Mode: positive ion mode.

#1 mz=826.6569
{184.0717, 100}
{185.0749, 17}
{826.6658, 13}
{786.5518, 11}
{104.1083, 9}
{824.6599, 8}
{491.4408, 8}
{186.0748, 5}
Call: Best ion formula, uncertain: C48H91NO7P+. What was isolated is the M+2 isotope of that ion. Retention 11.9 min.

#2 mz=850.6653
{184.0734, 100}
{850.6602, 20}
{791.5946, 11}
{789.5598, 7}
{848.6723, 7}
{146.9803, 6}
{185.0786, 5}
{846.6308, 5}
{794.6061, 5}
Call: Likely the lipid PC O-42:5 (C50H92NO7P, [M+H]+). Retention 12.1 min.
Peaks:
850.6602 C50H93NO7P+ (precursor)
794.6061 C46H85NO7P+
791.5946 C47H84O7P+

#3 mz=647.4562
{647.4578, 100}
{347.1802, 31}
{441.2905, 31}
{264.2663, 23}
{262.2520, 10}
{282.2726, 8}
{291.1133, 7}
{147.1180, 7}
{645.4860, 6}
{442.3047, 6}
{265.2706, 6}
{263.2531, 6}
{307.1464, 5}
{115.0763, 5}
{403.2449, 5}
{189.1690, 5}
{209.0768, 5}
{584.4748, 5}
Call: Ion formula C42H64O3P+; adduct and structure open. A better scan would help confirm this. Retention 11.8 min.

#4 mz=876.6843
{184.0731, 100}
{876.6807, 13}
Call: C52H95NO7P+; most likely C52H94NO7P as [M+H]+. No structure assigned. Retention 11.4 min.

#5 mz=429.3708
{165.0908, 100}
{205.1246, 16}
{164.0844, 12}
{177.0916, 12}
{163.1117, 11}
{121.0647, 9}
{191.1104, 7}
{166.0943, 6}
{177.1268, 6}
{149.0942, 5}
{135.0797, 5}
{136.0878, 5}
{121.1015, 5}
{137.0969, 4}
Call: Ion formula C29H49O2+; adduct and structure open. A better scan would help confirm this. Retention 11.8 min.
Peaks:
177.1268 C12H17O+
165.0908 C10H13O2+
163.1117 C11H15O+
135.0797 C9H11O+
121.1015 C9H13+
121.0647 C8H9O+

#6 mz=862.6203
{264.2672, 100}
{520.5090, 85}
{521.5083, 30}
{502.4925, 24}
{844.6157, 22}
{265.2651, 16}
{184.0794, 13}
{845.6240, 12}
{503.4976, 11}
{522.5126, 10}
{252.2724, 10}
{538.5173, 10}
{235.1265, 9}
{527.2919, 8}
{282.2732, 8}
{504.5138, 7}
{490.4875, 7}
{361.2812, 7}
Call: Tentatively the lipid Hex2Cer 34:1;O2 (C46H87NO13, [M+H]+). Retention 11.9 min.
Peaks:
845.6240 C46H87NO12+•
844.6157 C46H86NO12+
538.5173 C34H68NO3+
520.5090 C34H66NO2+
504.5138 C34H66NO+
264.2672 C18H34N+

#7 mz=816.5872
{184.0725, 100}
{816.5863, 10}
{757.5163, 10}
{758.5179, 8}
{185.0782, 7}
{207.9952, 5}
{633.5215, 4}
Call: Best ion formula, uncertain: C46H84NNaO7P+. Likely class: Glycerophospholipids. Retention 11.7 min.

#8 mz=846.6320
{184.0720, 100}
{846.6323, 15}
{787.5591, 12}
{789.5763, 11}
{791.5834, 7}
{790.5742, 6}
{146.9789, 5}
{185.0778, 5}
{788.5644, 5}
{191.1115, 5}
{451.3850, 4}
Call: Tentatively the lipid PC O-42:7 (C50H88NO7P, [M+H]+). A better scan would help confirm this. Retention 11.5 min.
Peaks:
846.6323 C50H89NO7P+ (precursor)
790.5742 C46H81NO7P+
789.5763 C47H82O7P+
787.5591 C47H80O7P+

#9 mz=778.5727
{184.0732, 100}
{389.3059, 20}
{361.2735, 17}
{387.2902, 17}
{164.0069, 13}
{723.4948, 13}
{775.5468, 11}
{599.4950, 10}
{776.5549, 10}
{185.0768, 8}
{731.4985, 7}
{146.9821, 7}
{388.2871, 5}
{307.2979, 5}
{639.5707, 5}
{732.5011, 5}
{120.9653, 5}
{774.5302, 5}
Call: C45H81NO7P+; most likely C45H80NO7P as [M+H]+. No structure assigned. Retention 11.1 min.
Peaks:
639.5707 C43H75O3+
361.2735 C23H37O3+
307.2979 C21H39O+

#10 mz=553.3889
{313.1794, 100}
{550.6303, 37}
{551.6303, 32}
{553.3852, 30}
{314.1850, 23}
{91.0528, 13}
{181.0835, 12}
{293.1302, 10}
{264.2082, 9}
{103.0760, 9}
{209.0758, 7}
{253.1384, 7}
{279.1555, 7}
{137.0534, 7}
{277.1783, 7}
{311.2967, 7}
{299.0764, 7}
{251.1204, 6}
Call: Best ion formula, uncertain: C30H58NaO5S+. A better scan would help confirm this. Retention 10.9 min.

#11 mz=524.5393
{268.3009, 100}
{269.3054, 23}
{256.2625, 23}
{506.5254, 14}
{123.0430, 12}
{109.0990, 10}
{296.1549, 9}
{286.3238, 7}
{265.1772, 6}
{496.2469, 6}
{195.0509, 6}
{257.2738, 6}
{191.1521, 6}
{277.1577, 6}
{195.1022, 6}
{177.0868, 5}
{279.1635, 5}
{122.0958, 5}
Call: Ion formula C34H70NO2+; adduct and structure open. Retention 11.7 min.

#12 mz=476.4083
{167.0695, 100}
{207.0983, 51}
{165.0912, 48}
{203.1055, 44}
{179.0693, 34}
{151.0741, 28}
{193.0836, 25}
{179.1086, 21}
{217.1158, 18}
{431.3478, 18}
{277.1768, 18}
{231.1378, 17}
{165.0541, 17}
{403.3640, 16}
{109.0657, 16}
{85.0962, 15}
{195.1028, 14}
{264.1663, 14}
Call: Best ion formula, uncertain: C30H54NO3+. Retention 11.0 min.
Peaks:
231.1378 C15H19O2+
203.1055 C13H15O2+
179.0693 C10H11O3+
167.0695 C9H11O3+
165.0912 C10H13O2+
165.0541 C9H9O3+
151.0741 C9H11O2+

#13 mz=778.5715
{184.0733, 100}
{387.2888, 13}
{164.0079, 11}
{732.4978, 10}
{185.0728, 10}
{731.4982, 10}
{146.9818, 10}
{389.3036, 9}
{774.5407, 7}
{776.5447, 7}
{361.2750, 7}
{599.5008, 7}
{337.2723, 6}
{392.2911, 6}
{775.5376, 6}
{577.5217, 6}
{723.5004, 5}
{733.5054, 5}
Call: C45H81NO7P+; most likely C45H80NO7P as [M+H]+. No structure assigned. Retention 11.7 min.
Peaks:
599.5008 C39H67O4+
392.2911 C20H43NO4P+
389.3036 C25H41O3+
387.2888 C25H39O3+
337.2723 C21H37O3+

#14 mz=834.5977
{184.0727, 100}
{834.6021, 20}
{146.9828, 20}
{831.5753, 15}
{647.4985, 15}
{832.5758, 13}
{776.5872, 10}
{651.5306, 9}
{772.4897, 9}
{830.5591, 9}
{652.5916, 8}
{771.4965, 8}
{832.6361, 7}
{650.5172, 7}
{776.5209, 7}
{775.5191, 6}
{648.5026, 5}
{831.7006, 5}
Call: Likely the lipid PC 40:6 (C48H84NO8P, [M+H]+). Retention 12.1 min.
Peaks:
834.6021 C48H85NO8P+ (precursor)
776.5209 C44H75NO8P+
647.4985 C36H72O7P+
146.9828 C4H4O4P+

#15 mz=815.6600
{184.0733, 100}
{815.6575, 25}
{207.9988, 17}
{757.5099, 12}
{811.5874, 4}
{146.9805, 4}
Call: Tentatively the lipid PC O-38:3 (C46H88NO7P, [M+NH4]+). Retention 12.1 min.

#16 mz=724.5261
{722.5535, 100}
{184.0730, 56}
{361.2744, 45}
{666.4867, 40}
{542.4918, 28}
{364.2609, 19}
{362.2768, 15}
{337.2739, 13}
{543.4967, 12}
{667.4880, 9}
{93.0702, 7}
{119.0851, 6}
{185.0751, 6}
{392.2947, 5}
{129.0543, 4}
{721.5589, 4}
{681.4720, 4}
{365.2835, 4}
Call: Ion formula C41H75NO7P+; adduct and structure open. Likely class: Glycerophospholipids. A better scan would help confirm this. Retention 11.3 min.
Peaks:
666.4867 C38H69NO6P+
542.4918 C36H64NO2+
392.2947 C27H38NO+
365.2835 C26H37O+
361.2744 C23H37O3+
337.2739 C21H37O3+
129.0543 C6H9O3+
119.0851 C9H11+
93.0702 C7H9+

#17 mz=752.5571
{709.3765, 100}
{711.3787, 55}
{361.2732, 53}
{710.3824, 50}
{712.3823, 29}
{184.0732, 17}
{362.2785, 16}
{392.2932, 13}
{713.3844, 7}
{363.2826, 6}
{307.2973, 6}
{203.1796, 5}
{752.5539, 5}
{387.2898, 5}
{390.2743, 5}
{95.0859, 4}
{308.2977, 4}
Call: Ion formula C41H80NNaO7P+; adduct and structure open. Another ion of the same compound would help confirm this. Some main peaks are unassigned, so the spectrum may be mixed. Retention 11.6 min.

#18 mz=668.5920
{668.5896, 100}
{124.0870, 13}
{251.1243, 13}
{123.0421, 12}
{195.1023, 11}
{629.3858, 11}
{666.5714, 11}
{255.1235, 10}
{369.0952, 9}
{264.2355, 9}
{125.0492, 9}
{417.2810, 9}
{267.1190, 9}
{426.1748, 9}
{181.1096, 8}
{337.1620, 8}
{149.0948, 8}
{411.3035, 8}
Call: Best ion formula, uncertain: C42H79NNaO3+. Another ion of the same compound would help confirm this. Retention 11.6 min.

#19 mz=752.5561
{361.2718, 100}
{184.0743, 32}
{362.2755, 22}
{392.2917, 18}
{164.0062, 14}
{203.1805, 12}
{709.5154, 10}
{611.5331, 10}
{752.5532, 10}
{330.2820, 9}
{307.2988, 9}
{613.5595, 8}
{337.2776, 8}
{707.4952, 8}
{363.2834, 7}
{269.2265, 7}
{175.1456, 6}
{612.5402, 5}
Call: Best ion formula, uncertain: C41H80NNaO7P+. Another ion of the same compound would help confirm this. Retention 11.1 min.
Peaks:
752.5532 C41H80NNaO7P+ (precursor)
709.5154 C39H75NaO7P+
707.4952 C39H73NaO7P+
611.5331 C39H72NaO3+
307.2988 C21H39O+
269.2265 C20H29+

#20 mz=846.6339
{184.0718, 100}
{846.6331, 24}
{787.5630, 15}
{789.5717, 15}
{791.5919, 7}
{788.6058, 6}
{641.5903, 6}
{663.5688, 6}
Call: Best ion formula, uncertain: C50H89NO7P+. Retention 10.9 min.
Peaks:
846.6331 C50H89NO7P+ (precursor)
791.5919 C47H84O7P+
787.5630 C47H80O7P+

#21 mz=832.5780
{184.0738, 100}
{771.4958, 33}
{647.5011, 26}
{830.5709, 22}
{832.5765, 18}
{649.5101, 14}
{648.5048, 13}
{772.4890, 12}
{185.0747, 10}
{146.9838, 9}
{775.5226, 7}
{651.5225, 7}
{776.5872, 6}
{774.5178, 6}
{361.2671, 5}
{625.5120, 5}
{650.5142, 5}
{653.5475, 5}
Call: Ion formula C48H83NO8P+; adduct and structure open. A better scan would help confirm this. Retention 12.0 min.

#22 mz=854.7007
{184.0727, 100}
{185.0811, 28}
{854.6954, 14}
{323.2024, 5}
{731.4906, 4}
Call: Best ion formula, uncertain: C50H97NO7P+. A better scan would help confirm this. Retention 11.9 min.
Peaks:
854.6954 C50H97NO7P+ (precursor)
185.0811 C9H13O4+

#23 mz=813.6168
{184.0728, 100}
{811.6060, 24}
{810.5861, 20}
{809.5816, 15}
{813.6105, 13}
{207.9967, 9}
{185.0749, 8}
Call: Lipid PC 38:3 (C46H86NO8P, [M+H]+); chains and positions are not fixed. What was isolated is the M+1 isotope of that ion. Retention 11.9 min.

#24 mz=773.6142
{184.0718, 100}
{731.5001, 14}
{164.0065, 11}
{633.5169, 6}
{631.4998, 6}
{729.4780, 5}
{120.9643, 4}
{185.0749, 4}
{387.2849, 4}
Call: Likely the lipid SM 38:2;O3 (C43H85N2O7P, [M+H]+). Retention 11.9 min.
Peaks:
633.5169 C36H74O6P+

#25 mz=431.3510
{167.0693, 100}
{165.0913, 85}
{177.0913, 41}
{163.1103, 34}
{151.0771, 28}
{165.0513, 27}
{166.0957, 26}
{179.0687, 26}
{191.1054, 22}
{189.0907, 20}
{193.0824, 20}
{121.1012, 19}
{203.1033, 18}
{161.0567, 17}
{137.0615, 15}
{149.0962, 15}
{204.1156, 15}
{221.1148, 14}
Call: Best ion formula, uncertain: C28H47O3+. A better scan would help confirm this. Retention 11.0 min.

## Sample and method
Sample origin: Homo sapiens
MS platform: maXis
Clinical group: cystic fibrosis
Extract: ethyl acetate and methanol
Method: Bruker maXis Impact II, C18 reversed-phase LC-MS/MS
Material: sputum
Data set: Longitudinal CF Sputum Samples
Repository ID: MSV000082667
